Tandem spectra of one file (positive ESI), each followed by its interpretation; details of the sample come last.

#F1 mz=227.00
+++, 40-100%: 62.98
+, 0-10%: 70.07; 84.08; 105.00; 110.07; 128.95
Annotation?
Likely inorganic or metal-containing ion. Estimated probability 0.80. Eluted at 5.7 min.

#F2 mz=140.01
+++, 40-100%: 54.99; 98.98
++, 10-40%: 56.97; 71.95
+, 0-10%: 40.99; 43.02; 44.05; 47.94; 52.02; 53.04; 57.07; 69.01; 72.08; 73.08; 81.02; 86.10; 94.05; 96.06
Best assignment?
Likely inorganic or metal-containing ion. Estimated probability 0.80. Eluted at 5.3 min.

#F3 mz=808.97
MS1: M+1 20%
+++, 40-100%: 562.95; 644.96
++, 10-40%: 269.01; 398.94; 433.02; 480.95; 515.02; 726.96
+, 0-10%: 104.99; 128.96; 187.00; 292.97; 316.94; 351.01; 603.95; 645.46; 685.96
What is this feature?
Probably not a sample metabolite as such: salt cluster ion, C16H26O22SNa9+. Estimated probability 0.53. Eluted at 5.6 min.

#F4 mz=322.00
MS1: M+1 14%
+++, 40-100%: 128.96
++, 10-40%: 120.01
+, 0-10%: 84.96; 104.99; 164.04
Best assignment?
Likely inorganic or metal-containing ion. Estimated probability 0.80. Eluted at 5.6 min.

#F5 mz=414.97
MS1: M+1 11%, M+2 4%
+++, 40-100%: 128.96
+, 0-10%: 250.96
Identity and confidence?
Likely inorganic or metal-containing ion. A better scan would help confirm this. Estimated probability 0.78. Eluted at 5.6 min.

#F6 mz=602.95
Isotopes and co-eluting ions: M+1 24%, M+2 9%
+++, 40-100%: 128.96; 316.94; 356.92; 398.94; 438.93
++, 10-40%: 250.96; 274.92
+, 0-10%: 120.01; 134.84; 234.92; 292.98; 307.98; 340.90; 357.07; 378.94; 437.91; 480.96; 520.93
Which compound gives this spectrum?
Likely inorganic or metal-containing ion. Estimated probability 0.80. Eluted at 5.6 min.

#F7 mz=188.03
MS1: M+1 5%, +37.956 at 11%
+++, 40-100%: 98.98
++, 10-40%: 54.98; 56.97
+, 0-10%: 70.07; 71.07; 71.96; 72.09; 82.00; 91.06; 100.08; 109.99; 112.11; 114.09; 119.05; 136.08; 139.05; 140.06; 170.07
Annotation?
Likely inorganic or metal-containing ion. A better scan would help confirm this. Estimated probability 0.78. Eluted at 5.4 min.

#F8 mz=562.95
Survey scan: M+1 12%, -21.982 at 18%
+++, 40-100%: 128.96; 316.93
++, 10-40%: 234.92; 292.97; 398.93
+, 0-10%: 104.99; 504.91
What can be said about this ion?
Likely inorganic or metal-containing ion. Estimated probability 0.80. Eluted at 5.6 min.

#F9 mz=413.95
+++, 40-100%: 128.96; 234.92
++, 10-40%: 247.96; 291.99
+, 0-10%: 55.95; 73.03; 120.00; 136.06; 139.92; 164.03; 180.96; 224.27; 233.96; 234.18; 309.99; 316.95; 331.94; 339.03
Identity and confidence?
Likely inorganic or metal-containing ion. Estimated probability 0.80. Eluted at 5.7 min.

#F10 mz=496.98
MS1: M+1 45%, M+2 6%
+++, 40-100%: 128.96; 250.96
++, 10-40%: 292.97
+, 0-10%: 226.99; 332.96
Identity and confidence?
Likely inorganic or metal-containing ion. Estimated probability 0.80. Eluted at 5.6 min.

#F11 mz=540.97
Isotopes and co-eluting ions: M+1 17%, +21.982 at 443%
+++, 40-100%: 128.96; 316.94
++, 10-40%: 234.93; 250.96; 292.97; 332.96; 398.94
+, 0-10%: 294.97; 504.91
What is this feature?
Likely inorganic or metal-containing ion. Estimated probability 0.80. Eluted at 5.6 min.

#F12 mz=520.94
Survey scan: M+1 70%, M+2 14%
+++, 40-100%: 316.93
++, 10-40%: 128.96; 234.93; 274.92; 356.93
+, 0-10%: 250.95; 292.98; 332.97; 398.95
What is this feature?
Likely inorganic or metal-containing ion. Estimated probability 0.80. Eluted at 5.6 min.

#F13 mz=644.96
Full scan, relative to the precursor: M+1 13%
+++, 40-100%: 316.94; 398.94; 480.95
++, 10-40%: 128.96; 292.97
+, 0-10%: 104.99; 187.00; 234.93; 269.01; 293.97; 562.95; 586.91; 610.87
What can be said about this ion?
Likely inorganic or metal-containing ion. Estimated probability 0.80. Eluted at 5.6 min.

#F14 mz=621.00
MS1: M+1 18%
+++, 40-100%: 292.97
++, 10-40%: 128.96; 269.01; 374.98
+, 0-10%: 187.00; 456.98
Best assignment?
Likely inorganic or metal-containing ion. Estimated probability 0.80. Eluted at 5.6 min.

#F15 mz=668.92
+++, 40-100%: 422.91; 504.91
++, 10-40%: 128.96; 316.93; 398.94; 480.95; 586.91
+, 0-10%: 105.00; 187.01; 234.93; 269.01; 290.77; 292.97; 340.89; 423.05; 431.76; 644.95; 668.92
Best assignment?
Likely inorganic or metal-containing ion. Estimated probability 0.80. Eluted at 5.6 min.

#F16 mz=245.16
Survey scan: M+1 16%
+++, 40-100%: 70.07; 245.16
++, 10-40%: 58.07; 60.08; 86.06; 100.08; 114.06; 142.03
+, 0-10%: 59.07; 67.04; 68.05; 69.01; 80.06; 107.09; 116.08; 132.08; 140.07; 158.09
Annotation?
Ion formula probably C10H21N4O3+. The call may need more than this one scan. Eluted at 5.4 min.

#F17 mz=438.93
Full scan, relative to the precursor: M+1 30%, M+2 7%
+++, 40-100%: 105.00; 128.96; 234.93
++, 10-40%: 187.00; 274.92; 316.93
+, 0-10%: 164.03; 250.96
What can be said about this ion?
Likely inorganic or metal-containing ion. Estimated probability 0.80. Eluted at 5.6 min.

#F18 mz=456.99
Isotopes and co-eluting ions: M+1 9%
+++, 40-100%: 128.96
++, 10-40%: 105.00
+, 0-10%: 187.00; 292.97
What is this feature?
Likely inorganic or metal-containing ion. Estimated probability 0.80. Eluted at 5.6 min.

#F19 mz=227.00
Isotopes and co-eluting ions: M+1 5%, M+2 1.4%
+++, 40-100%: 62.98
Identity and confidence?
Likely inorganic or metal-containing ion. A better scan would help confirm this. Estimated probability 0.78. Eluted at 5.5 min.

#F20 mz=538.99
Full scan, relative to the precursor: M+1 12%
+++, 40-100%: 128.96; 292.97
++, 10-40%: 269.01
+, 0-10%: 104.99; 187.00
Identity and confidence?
Likely inorganic or metal-containing ion. Estimated probability 0.80. Eluted at 5.6 min.

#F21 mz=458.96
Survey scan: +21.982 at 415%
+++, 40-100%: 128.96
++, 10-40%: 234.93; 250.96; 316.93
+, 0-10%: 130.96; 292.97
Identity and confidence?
Likely inorganic or metal-containing ion. Estimated probability 0.80. Eluted at 5.6 min.

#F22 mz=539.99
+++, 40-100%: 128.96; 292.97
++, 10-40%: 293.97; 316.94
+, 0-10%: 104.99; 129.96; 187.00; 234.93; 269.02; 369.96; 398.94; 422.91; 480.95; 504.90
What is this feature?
Likely inorganic or metal-containing ion. Estimated probability 0.80. Eluted at 5.6 min.

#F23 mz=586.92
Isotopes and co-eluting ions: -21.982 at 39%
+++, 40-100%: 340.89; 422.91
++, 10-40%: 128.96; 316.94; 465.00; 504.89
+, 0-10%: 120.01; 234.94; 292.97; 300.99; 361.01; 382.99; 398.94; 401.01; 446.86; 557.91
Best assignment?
Likely inorganic or metal-containing ion. A better scan would help confirm this. Estimated probability 0.77. Eluted at 5.6 min.

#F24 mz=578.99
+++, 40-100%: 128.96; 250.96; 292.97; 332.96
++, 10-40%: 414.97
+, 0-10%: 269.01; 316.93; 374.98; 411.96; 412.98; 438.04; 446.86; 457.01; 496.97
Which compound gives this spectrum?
Likely inorganic or metal-containing ion. Estimated probability 0.80. Eluted at 5.6 min.

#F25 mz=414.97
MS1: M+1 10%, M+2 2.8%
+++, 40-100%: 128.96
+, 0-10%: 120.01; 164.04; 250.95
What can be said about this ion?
Likely inorganic or metal-containing ion. Estimated probability 0.80. Eluted at 5.6 min.

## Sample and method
Source: Homo sapiens
MS platform: ABI Sciex 6600 TripleTOF
Preparation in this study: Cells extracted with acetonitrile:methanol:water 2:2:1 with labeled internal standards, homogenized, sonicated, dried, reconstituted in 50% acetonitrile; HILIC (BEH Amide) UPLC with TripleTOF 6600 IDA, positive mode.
Strain: MCF-7
Genotype: wild type
Material: breast cancer cells
This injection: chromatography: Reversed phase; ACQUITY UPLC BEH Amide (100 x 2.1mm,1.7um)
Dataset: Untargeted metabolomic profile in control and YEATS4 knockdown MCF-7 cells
